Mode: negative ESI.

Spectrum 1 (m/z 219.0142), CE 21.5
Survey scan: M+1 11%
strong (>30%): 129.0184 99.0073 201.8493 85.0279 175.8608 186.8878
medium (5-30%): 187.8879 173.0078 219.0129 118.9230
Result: Tentative composition C7H7O8-. Retention time: 162 s.

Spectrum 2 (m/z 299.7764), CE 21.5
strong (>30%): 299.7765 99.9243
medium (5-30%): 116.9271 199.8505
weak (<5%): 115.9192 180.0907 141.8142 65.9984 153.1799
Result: Reads as inorganic or metal-containing ion. (p = 0.80) The spectrum may be mixed. Retention time: 161 s.

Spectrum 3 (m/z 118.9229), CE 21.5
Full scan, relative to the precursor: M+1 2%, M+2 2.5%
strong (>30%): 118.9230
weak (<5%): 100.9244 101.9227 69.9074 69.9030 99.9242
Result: Reads as inorganic or metal-containing ion. (p = 0.80). Retention time: 163 s.

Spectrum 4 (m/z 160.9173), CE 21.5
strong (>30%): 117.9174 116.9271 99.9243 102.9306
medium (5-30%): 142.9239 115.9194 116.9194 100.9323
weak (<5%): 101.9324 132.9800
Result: Reads as inorganic or metal-containing ion. (p = 0.80) The spectrum may be mixed. Retention time: 162 s.

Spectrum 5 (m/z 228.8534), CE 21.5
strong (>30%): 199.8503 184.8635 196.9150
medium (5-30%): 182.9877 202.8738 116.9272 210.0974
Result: Reads as inorganic or metal-containing ion. (p = 0.80) The spectrum may be mixed. Retention time: 164 s.

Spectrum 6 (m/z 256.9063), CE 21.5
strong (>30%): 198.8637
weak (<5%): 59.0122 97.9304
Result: Reads as inorganic or metal-containing ion. This scan alone may not settle the call. (p = 0.78). Retention time: 163 s.

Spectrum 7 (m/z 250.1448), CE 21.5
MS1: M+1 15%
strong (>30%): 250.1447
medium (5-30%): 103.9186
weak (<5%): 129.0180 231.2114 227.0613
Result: Reads as inorganic or metal-containing ion. This scan alone may not settle the call. (p = 0.78). Retention time: 161 s.

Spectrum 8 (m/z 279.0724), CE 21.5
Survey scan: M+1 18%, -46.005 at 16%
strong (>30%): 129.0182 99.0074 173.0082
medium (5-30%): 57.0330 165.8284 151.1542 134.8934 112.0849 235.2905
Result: Composition C10H15O9-; not identified further. This scan alone may not settle the call. Retention time: 164 s.

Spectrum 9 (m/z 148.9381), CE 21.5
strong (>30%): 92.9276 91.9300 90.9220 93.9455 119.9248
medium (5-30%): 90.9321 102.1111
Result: Reads as inorganic or metal-containing ion. (p = 0.80) The spectrum may be mixed. Retention time: 167 s.

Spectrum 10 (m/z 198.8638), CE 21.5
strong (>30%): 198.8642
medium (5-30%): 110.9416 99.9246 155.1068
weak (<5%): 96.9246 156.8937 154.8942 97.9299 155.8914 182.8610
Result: Reads as inorganic or metal-containing ion. (p = 0.80) The spectrum may be mixed. Retention time: 167 s.

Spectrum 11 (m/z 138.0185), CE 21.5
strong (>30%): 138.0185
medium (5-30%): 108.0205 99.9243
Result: Reads as inorganic or metal-containing ion. This scan alone may not settle the call. (p = 0.78). Retention time: 166 s.

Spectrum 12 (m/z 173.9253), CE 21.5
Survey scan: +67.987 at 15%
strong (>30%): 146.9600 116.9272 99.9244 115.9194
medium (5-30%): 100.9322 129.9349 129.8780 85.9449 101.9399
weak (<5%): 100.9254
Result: Reads as inorganic or metal-containing ion. (p = 0.80). Retention time: 162 s.

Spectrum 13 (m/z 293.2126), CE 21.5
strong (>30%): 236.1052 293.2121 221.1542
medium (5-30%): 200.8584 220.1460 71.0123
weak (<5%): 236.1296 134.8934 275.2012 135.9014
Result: Tentative composition C18H29O3-. The call may need more than this one scan. The spectrum may be mixed. Retention time: 163 s.

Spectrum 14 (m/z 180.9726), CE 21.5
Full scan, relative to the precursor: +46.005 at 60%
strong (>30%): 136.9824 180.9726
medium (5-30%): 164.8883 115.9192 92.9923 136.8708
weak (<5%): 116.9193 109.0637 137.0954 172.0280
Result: Reads as inorganic or metal-containing ion. (p = 0.80). Retention time: 162 s.

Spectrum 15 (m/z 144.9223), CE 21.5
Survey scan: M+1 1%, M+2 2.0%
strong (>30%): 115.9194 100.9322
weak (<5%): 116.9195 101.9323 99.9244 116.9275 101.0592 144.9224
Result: Reads as inorganic or metal-containing ion. (p = 0.80). Retention time: 166 s.

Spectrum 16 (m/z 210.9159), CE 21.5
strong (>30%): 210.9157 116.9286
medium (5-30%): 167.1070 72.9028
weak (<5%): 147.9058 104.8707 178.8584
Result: Reads as inorganic or metal-containing ion. This scan alone may not settle the call. (p = 0.78). Retention time: 162 s.

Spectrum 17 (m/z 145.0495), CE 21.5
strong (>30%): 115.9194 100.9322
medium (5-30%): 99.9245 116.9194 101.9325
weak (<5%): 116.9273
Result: Reads as inorganic or metal-containing ion. (p = 0.80) The spectrum may be mixed. Retention time: 162 s.

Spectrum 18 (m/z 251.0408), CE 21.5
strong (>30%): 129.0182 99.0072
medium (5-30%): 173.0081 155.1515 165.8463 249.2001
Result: Tentative composition C8H11O9-. This scan alone may not settle the call. Retention time: 166 s.

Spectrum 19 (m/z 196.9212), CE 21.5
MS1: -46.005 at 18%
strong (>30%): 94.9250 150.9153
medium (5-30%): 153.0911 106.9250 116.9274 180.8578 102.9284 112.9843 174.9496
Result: Reads as inorganic or metal-containing ion. This scan alone may not settle the call. (p = 0.78). Retention time: 166 s.

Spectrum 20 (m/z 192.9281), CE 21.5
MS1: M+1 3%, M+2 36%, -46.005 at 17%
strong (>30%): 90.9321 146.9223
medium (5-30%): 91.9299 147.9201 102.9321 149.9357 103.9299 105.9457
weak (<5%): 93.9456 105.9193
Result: Reads as inorganic or metal-containing ion. (p = 0.80). Retention time: 165 s.

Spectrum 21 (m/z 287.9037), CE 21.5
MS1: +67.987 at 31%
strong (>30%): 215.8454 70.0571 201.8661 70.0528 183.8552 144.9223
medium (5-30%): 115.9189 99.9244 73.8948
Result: Reads as inorganic or metal-containing ion. (p = 0.80). Retention time: 163 s.

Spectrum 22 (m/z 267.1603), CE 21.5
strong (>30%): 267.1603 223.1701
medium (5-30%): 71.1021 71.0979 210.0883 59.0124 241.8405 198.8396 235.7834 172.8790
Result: Tentative composition C15H23O4-. Retention time: 167 s.

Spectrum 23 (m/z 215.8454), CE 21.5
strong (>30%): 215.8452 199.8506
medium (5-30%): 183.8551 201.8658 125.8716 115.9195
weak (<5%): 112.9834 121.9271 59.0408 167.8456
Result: Reads as inorganic or metal-containing ion. (p = 0.80). Retention time: 167 s.

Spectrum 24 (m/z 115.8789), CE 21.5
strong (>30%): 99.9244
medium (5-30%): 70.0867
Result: Reads as inorganic or metal-containing ion. This scan alone may not settle the call. (p = 0.78) The spectrum may be mixed. Retention time: 165 s.

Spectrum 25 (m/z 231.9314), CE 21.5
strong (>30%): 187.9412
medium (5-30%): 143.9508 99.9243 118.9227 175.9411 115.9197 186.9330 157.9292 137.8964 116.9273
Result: Reads as inorganic or metal-containing ion. (p = 0.80). Retention time: 165 s.

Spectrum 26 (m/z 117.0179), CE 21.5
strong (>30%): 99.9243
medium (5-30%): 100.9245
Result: Reads as inorganic or metal-containing ion. This scan alone may not settle the call. (p = 0.78) The spectrum may be mixed. Retention time: 163 s.

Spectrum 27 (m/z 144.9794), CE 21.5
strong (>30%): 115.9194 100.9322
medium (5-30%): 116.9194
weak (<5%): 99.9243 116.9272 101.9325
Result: Reads as inorganic or metal-containing ion. (p = 0.80) The spectrum may be mixed. Retention time: 162 s.

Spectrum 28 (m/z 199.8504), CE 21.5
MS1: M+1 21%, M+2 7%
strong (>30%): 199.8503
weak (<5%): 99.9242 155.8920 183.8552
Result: Reads as inorganic or metal-containing ion. This scan alone may not settle the call. (p = 0.78). Retention time: 165 s.

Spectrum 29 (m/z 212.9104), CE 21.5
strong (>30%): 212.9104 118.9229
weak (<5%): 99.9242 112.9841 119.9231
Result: Reads as inorganic or metal-containing ion. (p = 0.80). Retention time: 165 s.

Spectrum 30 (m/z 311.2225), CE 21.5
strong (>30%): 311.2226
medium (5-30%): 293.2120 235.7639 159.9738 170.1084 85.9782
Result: Tentative composition C18H31O4-. (p = 0.54). Retention time: 168 s.
Fragment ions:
293.2120 C18H29O3- (H2O lost)
311.2226 precursor

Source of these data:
Species: Solanum lycopersicum
MS platform: Thermo Q Exactive Plus Orbitrap
Preparation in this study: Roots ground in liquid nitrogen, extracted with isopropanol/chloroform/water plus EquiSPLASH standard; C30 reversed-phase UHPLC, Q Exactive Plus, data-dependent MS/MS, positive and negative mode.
Run details: method: C30 reversed phase, negative mode; treatment: hypoxia (48 h waterlogging); material: roots; strain: Moneymaker; extract: isopropanol/chloroform/methanol lipid extraction
Dataset: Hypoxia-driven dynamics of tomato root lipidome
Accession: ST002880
